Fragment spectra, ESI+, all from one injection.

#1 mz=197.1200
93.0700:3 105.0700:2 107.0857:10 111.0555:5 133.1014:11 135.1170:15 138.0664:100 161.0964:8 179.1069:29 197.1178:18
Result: Ion formula C11H17O3+; adduct and structure open. It comes off at 44 s.

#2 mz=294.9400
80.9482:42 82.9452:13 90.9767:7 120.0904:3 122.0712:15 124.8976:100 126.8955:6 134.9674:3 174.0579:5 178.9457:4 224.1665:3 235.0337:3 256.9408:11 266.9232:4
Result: Likely inorganic or metal-containing ion. It comes off at 36 s.

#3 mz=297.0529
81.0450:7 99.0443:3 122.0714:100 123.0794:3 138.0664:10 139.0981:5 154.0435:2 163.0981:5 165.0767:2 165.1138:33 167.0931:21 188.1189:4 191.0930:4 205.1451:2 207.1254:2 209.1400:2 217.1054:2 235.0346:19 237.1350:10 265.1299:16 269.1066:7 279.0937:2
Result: Small ions: 81.0450 C4H5N2+. It comes off at 38 s.

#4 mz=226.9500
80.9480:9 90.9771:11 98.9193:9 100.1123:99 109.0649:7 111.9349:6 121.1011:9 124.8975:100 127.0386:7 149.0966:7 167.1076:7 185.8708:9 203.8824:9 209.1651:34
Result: Likely inorganic or metal-containing ion. It comes off at 36 s.

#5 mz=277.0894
84.0446:1 85.0286:2[C4H5O2+ (loss of C5H13NaO6)] 86.0321:1 98.9844:1 99.0442:2[C5H7O2+ (loss of C4H11NaO6)] 100.0475:1 115.0388:1 115.0756:1 116.0791:1 122.0716:1 139.0157:23 140.0190:1 141.0200:4 213.0528:2 213.0879:1 231.1130:1 232.1349:1 259.1133:1 260.1277:1 277.0898:100[precursor]
Result: Likely formula C9H18O8 ([M+Na]+, ion C9H18NaO8+). This ion alone may not settle the call. It comes off at 39 s.

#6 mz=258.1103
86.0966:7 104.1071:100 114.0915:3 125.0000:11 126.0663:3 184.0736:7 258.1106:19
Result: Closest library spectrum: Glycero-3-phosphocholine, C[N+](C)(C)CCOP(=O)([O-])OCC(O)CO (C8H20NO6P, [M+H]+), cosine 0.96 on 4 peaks; too weak to name it. Tentative formulas, best first: C8H21NO6P+ (score 0.65, explains 88%); C10H21KNO4+ (score 0.23, explains 88%). Assuming C8H21NO6P+: peaks explained: 184.0736 C5H15NO4P+, 125.0000 C2H6O4P+, 104.1071 C5H14NO+, 86.0966 C5H12N+. It comes off at 39 s.

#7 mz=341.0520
111.0442:3 115.0368:100[C3H8NaO3+] 122.0715:9 146.9720:2 149.0211:13 163.0978:6 192.0777:3 209.1038:80 212.9840:3 230.9937:25 234.0875:3 249.0043:19[C6H10NaO7S+ (loss of C3H8O3)] 260.9121:3 323.0859:3 323.1264:7 324.1168:2 341.0524:26[precursor]
Result: Likely formula C9H18O10S ([M+Na]+, ion C9H18NaO10S+). It comes off at 43 s.
Possible structures for C9H18O10S [M+Na]+ (probability): O=S(=O)(O)CC1OC(OCC(O)CO)C(O)C(O)C1O (0.14); other (0.86)

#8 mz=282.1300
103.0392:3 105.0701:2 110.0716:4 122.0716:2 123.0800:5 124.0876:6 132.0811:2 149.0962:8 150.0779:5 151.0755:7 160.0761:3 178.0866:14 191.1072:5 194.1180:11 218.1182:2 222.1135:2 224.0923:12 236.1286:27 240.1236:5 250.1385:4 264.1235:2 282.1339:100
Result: Small ions: 150.0779 C6H8N5+, 132.0811 C9H10N+, 105.0701 C8H9+, 103.0392 C4H7O3+. It comes off at 43 s.

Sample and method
Source: Pseudo-nitzschia galaxiae
Mass spectrometer: Q-Exactive
Sample: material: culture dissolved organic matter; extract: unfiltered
Study: Pseudonitzschia Metabolomes
Repository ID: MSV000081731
